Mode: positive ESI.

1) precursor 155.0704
+++ [> 30 %]	72.9371,81.0698 [C6H9+ loss of C2H2O3],111.0441 [C6H7O2+ loss of C2H4O],131.9743,113.9636,155.0708 [C8H11O3+ precursor],109.0649 [C7H9O+ loss of CH2O2],73.0761,90.9474,83.0491 [C5H7O+ loss of C3H4O2]
++ [10–30 %]	67.0543 [C5H7+ loss of C3H4O3],137.0600 [C8H9O2+ loss of H2O],129.0549 [C6H9O3+ loss of C2H2],127.0751 [C7H11O2+ loss of CO]
ID: The ion is C8H11O3+. Estimated probability 1.00. Retention 3.3 min.

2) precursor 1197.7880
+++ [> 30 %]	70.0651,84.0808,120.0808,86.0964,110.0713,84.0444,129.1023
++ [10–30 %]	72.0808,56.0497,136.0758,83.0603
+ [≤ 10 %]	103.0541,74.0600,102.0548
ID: Small ions: 129.1023 C6H13N2O+, 110.0713 C5H8N3+, 103.0541 C8H7+, 102.0548 C4H8NO2+, 86.0964 C5H12N+, 84.0808 C5H10N+, 84.0444 C4H6NO+, 83.0603 C4H7N2+, 74.0600 C3H8NO+, 72.0808 C4H10N+, 70.0651 C4H8N+, 56.0497 C3H6N+. Commonly read as 110.0713 (histidine immonium), 86.0964 (leucine or isoleucine immonium), 84.0808 (lysine or pipecolate immonium), though other structures fit. Retention 4.9 min.

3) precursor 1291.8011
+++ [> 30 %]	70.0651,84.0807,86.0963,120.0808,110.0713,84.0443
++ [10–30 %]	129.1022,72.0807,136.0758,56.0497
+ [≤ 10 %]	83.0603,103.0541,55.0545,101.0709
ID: Small ions: 129.1022 C6H13N2O+, 110.0713 C5H8N3+, 103.0541 C8H7+, 101.0709 C4H9N2O+, 86.0963 C5H12N+, 84.0807 C5H10N+, 84.0443 C4H6NO+, 83.0603 C4H7N2+, 72.0807 C4H10N+, 70.0651 C4H8N+, 56.0497 C3H6N+, 55.0545 C4H7+. Commonly read as 110.0713 (histidine immonium), 86.0963 (leucine or isoleucine immonium), 84.0807 (lysine or pipecolate immonium), though other structures fit. Retention 4.9 min.

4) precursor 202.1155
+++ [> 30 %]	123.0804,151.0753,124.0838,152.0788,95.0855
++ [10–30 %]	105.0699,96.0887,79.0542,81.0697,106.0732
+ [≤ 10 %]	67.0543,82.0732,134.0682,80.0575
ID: C10H17O4+; most likely C10H16O4 as [M+H]+. No structure assigned. What was isolated is the M+1 isotope of that ion. Estimated probability 0.87. Retention 4.1 min.

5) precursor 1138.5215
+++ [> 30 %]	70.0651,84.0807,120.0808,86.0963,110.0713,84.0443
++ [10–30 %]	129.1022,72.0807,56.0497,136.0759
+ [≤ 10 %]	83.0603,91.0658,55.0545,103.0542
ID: Small ions: 129.1022 C6H13N2O+, 110.0713 C5H8N3+, 103.0542 C8H7+, 86.0963 C5H12N+, 84.0807 C5H10N+, 84.0443 C4H6NO+, 83.0603 C4H7N2+, 72.0807 C4H10N+, 70.0651 C4H8N+, 56.0497 C3H6N+, 55.0545 C4H7+. Commonly read as 110.0713 (histidine immonium), 86.0963 (leucine or isoleucine immonium), 84.0807 (lysine or pipecolate immonium), though other structures fit. Retention 4.7 min.

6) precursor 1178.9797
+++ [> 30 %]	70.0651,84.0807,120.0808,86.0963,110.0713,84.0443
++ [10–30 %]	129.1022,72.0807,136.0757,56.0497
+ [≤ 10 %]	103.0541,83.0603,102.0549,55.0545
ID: Small ions: 129.1022 C6H13N2O+, 110.0713 C5H8N3+, 103.0541 C8H7+, 102.0549 C4H8NO2+, 86.0963 C5H12N+, 84.0807 C5H10N+, 84.0443 C4H6NO+, 83.0603 C4H7N2+, 72.0807 C4H10N+, 70.0651 C4H8N+, 56.0497 C3H6N+, 55.0545 C4H7+. Commonly read as 110.0713 (histidine immonium), 86.0963 (leucine or isoleucine immonium), 84.0807 (lysine or pipecolate immonium), though other structures fit. Retention 4.8 min.

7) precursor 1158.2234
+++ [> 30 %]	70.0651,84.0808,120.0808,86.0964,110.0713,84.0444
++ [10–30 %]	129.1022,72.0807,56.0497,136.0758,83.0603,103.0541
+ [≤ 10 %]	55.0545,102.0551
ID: Small ions: 129.1022 C6H13N2O+, 110.0713 C5H8N3+, 103.0541 C8H7+, 102.0551 C4H8NO2+, 86.0964 C5H12N+, 84.0808 C5H10N+, 84.0444 C4H6NO+, 83.0603 C4H7N2+, 72.0807 C4H10N+, 70.0651 C4H8N+, 56.0497 C3H6N+, 55.0545 C4H7+. Commonly read as 110.0713 (histidine immonium), 86.0964 (leucine or isoleucine immonium), 84.0808 (lysine or pipecolate immonium), though other structures fit. Retention 4.9 min.

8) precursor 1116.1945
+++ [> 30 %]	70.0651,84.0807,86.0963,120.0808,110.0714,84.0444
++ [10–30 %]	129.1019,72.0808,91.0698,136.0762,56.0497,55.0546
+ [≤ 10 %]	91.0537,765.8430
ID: Small ions: 129.1019 C6H13N2O+, 110.0714 C5H8N3+, 91.0537 C7H7+, 86.0963 C5H12N+, 84.0807 C5H10N+, 84.0444 C4H6NO+, 72.0808 C4H10N+, 70.0651 C4H8N+, 56.0497 C3H6N+, 55.0546 C4H7+. Commonly read as 110.0714 (histidine immonium), 86.0963 (leucine or isoleucine immonium), 84.0807 (lysine or pipecolate immonium), though other structures fit. Retention 4.8 min.

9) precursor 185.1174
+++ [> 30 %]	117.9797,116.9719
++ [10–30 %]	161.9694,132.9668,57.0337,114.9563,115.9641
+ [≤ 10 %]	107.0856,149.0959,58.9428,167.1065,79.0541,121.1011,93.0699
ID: C10H17O3+; most likely C10H16O3 as [M+H]+. No structure assigned. Much of the strong signal is not assigned to this ion. Retention 4.1 min.

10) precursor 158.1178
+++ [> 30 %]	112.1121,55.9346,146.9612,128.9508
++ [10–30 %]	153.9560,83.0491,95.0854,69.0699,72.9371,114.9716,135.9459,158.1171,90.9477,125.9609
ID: C8H16NO2+; most likely C8H15NO2 as [M+H]+. No structure assigned. Much of the strong signal is not assigned to this ion. Retention 3.3 min.

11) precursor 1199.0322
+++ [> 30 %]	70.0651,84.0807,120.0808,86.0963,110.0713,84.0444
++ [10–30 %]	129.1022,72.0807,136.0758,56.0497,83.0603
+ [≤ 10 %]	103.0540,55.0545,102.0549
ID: Small ions: 129.1022 C6H13N2O+, 110.0713 C5H8N3+, 103.0540 C8H7+, 102.0549 C4H8NO2+, 86.0963 C5H12N+, 84.0807 C5H10N+, 84.0444 C4H6NO+, 83.0603 C4H7N2+, 72.0807 C4H10N+, 70.0651 C4H8N+, 56.0497 C3H6N+, 55.0545 C4H7+. Commonly read as 110.0713 (histidine immonium), 86.0963 (leucine or isoleucine immonium), 84.0807 (lysine or pipecolate immonium), though other structures fit. Retention 4.8 min.

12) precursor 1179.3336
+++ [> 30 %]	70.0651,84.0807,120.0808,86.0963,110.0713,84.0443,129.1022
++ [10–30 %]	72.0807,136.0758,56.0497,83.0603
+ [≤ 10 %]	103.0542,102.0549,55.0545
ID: Small ions: 129.1022 C6H13N2O+, 110.0713 C5H8N3+, 103.0542 C8H7+, 102.0549 C4H8NO2+, 86.0963 C5H12N+, 84.0807 C5H10N+, 84.0443 C4H6NO+, 83.0603 C4H7N2+, 72.0807 C4H10N+, 70.0651 C4H8N+, 56.0497 C3H6N+, 55.0545 C4H7+. Commonly read as 110.0713 (histidine immonium), 86.0963 (leucine or isoleucine immonium), 84.0807 (lysine or pipecolate immonium), though other structures fit. Retention 4.8 min.

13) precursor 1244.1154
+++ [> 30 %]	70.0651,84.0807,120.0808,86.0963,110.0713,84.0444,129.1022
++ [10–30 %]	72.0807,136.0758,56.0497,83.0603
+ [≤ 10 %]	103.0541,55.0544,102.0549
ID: Small ions: 129.1022 C6H13N2O+, 110.0713 C5H8N3+, 103.0541 C8H7+, 102.0549 C4H8NO2+, 86.0963 C5H12N+, 84.0807 C5H10N+, 84.0444 C4H6NO+, 83.0603 C4H7N2+, 72.0807 C4H10N+, 70.0651 C4H8N+, 56.0497 C3H6N+, 55.0544 C4H7+. Commonly read as 110.0713 (histidine immonium), 86.0963 (leucine or isoleucine immonium), 84.0807 (lysine or pipecolate immonium), though other structures fit. Retention 4.8 min.

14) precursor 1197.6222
+++ [> 30 %]	70.0651 [C4H8N+],84.0807 [C5H10N+],120.0808,86.0964 [C5H12N+],110.0713 [C5H8N3+],84.0444 [C4H6NO+]
++ [10–30 %]	129.1022 [C6H13N2O+],72.0808 [C4H10N+],136.0758,56.0497 [C3H6N+]
+ [≤ 10 %]	83.0603 [C4H7N2+],103.0540 [C8H7+],91.0658,55.0545 [C4H7+]
ID: C52H90N10NaO20+; most likely C26H45N5O10 as [2M+Na]+. No structure assigned. This ion alone may not settle the call. Estimated probability 0.80. Retention 4.8 min.

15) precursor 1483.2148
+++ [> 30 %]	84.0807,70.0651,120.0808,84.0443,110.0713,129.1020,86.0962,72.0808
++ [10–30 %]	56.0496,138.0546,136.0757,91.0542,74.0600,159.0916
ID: Small ions: 159.0916 C10H11N2+, 138.0546 C7H8NO2+, 129.1020 C6H13N2O+, 110.0713 C5H8N3+, 91.0542 C7H7+, 86.0962 C5H12N+, 84.0807 C5H10N+, 84.0443 C4H6NO+, 74.0600 C3H8NO+, 72.0808 C4H10N+, 70.0651 C4H8N+, 56.0496 C3H6N+. Commonly read as 110.0713 (histidine immonium), 91.0542 (benzyl or tropylium), 86.0962 (leucine or isoleucine immonium), though other structures fit. Retention 4.7 min.

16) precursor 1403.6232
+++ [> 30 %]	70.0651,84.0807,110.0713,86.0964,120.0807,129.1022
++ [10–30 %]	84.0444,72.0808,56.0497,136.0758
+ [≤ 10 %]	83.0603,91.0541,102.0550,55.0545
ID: Small ions: 129.1022 C6H13N2O+, 110.0713 C5H8N3+, 102.0550 C4H8NO2+, 91.0541 C7H7+, 86.0964 C5H12N+, 84.0807 C5H10N+, 84.0444 C4H6NO+, 83.0603 C4H7N2+, 72.0808 C4H10N+, 70.0651 C4H8N+, 56.0497 C3H6N+, 55.0545 C4H7+. Commonly read as 110.0713 (histidine immonium), 86.0964 (leucine or isoleucine immonium), 84.0807 (lysine or pipecolate immonium), though other structures fit. Retention 4.7 min.

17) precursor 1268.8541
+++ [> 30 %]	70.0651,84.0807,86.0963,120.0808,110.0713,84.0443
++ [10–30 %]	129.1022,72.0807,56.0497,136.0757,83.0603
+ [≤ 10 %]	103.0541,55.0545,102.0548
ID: Small ions: 129.1022 C6H13N2O+, 110.0713 C5H8N3+, 103.0541 C8H7+, 102.0548 C4H8NO2+, 86.0963 C5H12N+, 84.0807 C5H10N+, 84.0443 C4H6NO+, 83.0603 C4H7N2+, 72.0807 C4H10N+, 70.0651 C4H8N+, 56.0497 C3H6N+, 55.0545 C4H7+. Commonly read as 110.0713 (histidine immonium), 86.0963 (leucine or isoleucine immonium), 84.0807 (lysine or pipecolate immonium), though other structures fit. Retention 4.7 min.

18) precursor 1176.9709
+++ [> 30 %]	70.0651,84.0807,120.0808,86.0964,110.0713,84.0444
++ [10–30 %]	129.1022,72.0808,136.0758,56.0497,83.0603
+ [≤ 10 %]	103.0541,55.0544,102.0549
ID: Small ions: 129.1022 C6H13N2O+, 110.0713 C5H8N3+, 103.0541 C8H7+, 102.0549 C4H8NO2+, 86.0964 C5H12N+, 84.0807 C5H10N+, 84.0444 C4H6NO+, 83.0603 C4H7N2+, 72.0808 C4H10N+, 70.0651 C4H8N+, 56.0497 C3H6N+, 55.0544 C4H7+. Commonly read as 110.0713 (histidine immonium), 86.0964 (leucine or isoleucine immonium), 84.0807 (lysine or pipecolate immonium), though other structures fit. Retention 4.8 min.

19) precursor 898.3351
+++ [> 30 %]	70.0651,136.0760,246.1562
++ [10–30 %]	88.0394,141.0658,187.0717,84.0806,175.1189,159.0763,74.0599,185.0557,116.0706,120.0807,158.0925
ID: Small ions: 159.0763 C6H11N2O3+, 158.0925 C6H12N3O2+, 141.0658 C6H9N2O2+, 116.0706 C5H10NO2+, 88.0394 C3H6NO2+, 84.0806 C5H10N+, 74.0599 C3H8NO+, 70.0651 C4H8N+. Commonly read as 84.0806 (lysine or pipecolate immonium), 70.0651 (proline immonium), though other structures fit. Retention 3.7 min.

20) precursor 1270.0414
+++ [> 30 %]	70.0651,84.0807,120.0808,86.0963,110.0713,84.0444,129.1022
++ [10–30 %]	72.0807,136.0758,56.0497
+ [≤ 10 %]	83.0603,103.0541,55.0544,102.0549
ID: Small ions: 129.1022 C6H13N2O+, 110.0713 C5H8N3+, 103.0541 C8H7+, 102.0549 C4H8NO2+, 86.0963 C5H12N+, 84.0807 C5H10N+, 84.0444 C4H6NO+, 83.0603 C4H7N2+, 72.0807 C4H10N+, 70.0651 C4H8N+, 56.0497 C3H6N+, 55.0544 C4H7+. Commonly read as 110.0713 (histidine immonium), 86.0963 (leucine or isoleucine immonium), 84.0807 (lysine or pipecolate immonium), though other structures fit. Retention 4.8 min.

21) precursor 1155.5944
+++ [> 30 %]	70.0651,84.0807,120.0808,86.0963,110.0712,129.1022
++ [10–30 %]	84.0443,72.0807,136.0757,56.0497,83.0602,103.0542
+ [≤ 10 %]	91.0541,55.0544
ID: Small ions: 129.1022 C6H13N2O+, 110.0712 C5H8N3+, 103.0542 C8H7+, 91.0541 C7H7+, 86.0963 C5H12N+, 84.0807 C5H10N+, 84.0443 C4H6NO+, 83.0602 C4H7N2+, 72.0807 C4H10N+, 70.0651 C4H8N+, 56.0497 C3H6N+, 55.0544 C4H7+. Commonly read as 110.0712 (histidine immonium), 86.0963 (leucine or isoleucine immonium), 84.0807 (lysine or pipecolate immonium), though other structures fit. Retention 4.8 min.

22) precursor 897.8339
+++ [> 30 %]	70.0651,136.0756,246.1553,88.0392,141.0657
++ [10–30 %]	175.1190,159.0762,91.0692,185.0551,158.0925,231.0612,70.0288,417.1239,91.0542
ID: Small ions: 159.0762 C6H11N2O3+, 158.0925 C6H12N3O2+, 141.0657 C6H9N2O2+, 91.0542 C7H7+, 88.0392 C3H6NO2+, 70.0651 C4H8N+, 70.0288 C3H4NO+. Commonly read as 70.0651 (proline immonium), though other structures fit. Retention 3.6 min.

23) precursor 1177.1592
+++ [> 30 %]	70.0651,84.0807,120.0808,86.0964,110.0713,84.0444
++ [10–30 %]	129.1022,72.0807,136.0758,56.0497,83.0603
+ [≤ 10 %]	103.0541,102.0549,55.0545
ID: Small ions: 129.1022 C6H13N2O+, 110.0713 C5H8N3+, 103.0541 C8H7+, 102.0549 C4H8NO2+, 86.0964 C5H12N+, 84.0807 C5H10N+, 84.0444 C4H6NO+, 83.0603 C4H7N2+, 72.0807 C4H10N+, 70.0651 C4H8N+, 56.0497 C3H6N+, 55.0545 C4H7+. Commonly read as 110.0713 (histidine immonium), 86.0964 (leucine or isoleucine immonium), 84.0807 (lysine or pipecolate immonium), though other structures fit. Retention 4.8 min.

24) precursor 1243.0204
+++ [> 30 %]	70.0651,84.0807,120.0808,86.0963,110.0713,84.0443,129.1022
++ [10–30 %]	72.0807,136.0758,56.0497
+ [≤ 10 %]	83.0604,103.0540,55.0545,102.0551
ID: Small ions: 129.1022 C6H13N2O+, 110.0713 C5H8N3+, 103.0540 C8H7+, 102.0551 C4H8NO2+, 86.0963 C5H12N+, 84.0807 C5H10N+, 84.0443 C4H6NO+, 83.0604 C4H7N2+, 72.0807 C4H10N+, 70.0651 C4H8N+, 56.0497 C3H6N+, 55.0545 C4H7+. Commonly read as 110.0713 (histidine immonium), 86.0963 (leucine or isoleucine immonium), 84.0807 (lysine or pipecolate immonium), though other structures fit. Retention 4.8 min.

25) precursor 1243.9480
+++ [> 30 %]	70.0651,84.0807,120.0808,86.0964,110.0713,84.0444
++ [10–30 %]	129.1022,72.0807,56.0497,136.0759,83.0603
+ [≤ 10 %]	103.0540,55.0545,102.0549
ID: Small ions: 129.1022 C6H13N2O+, 110.0713 C5H8N3+, 103.0540 C8H7+, 102.0549 C4H8NO2+, 86.0964 C5H12N+, 84.0807 C5H10N+, 84.0444 C4H6NO+, 83.0603 C4H7N2+, 72.0807 C4H10N+, 70.0651 C4H8N+, 56.0497 C3H6N+, 55.0545 C4H7+. Commonly read as 110.0713 (histidine immonium), 86.0964 (leucine or isoleucine immonium), 84.0807 (lysine or pipecolate immonium), though other structures fit. Retention 4.8 min.

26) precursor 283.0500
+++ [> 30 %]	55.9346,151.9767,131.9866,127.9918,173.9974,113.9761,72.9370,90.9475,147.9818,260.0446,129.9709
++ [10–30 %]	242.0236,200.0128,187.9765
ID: Reads as inorganic or metal-containing ion. Estimated probability 0.80. Retention 4.6 min.

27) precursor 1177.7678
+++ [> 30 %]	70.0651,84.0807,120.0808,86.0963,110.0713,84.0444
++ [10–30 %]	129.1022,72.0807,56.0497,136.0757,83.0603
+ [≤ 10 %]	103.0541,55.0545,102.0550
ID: Small ions: 129.1022 C6H13N2O+, 110.0713 C5H8N3+, 103.0541 C8H7+, 102.0550 C4H8NO2+, 86.0963 C5H12N+, 84.0807 C5H10N+, 84.0444 C4H6NO+, 83.0603 C4H7N2+, 72.0807 C4H10N+, 70.0651 C4H8N+, 56.0497 C3H6N+, 55.0545 C4H7+. Commonly read as 110.0713 (histidine immonium), 86.0963 (leucine or isoleucine immonium), 84.0807 (lysine or pipecolate immonium), though other structures fit. Retention 4.7 min.

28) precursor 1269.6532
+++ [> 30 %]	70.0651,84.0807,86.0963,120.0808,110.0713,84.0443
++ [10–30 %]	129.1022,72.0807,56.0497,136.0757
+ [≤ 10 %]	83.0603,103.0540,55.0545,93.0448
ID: Small ions: 129.1022 C6H13N2O+, 110.0713 C5H8N3+, 103.0540 C8H7+, 93.0448 C5H5N2+, 86.0963 C5H12N+, 84.0807 C5H10N+, 84.0443 C4H6NO+, 83.0603 C4H7N2+, 72.0807 C4H10N+, 70.0651 C4H8N+, 56.0497 C3H6N+, 55.0545 C4H7+. Commonly read as 110.0713 (histidine immonium), 86.0963 (leucine or isoleucine immonium), 84.0807 (lysine or pipecolate immonium), though other structures fit. Retention 4.8 min.

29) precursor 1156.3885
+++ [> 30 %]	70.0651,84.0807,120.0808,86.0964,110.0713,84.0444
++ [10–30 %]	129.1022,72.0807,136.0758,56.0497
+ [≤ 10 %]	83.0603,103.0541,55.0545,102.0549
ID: Small ions: 129.1022 C6H13N2O+, 110.0713 C5H8N3+, 103.0541 C8H7+, 102.0549 C4H8NO2+, 86.0964 C5H12N+, 84.0807 C5H10N+, 84.0444 C4H6NO+, 83.0603 C4H7N2+, 72.0807 C4H10N+, 70.0651 C4H8N+, 56.0497 C3H6N+, 55.0545 C4H7+. Commonly read as 110.0713 (histidine immonium), 86.0964 (leucine or isoleucine immonium), 84.0807 (lysine or pipecolate immonium), though other structures fit. Retention 4.8 min.

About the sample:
Species: Mus musculus
Instrument: Q Exactive
Extract: 70% methanol
Material: blood serum
Study: BAAT knockout mouse metabolome
Tags: Mouse, bile acid, BAAT
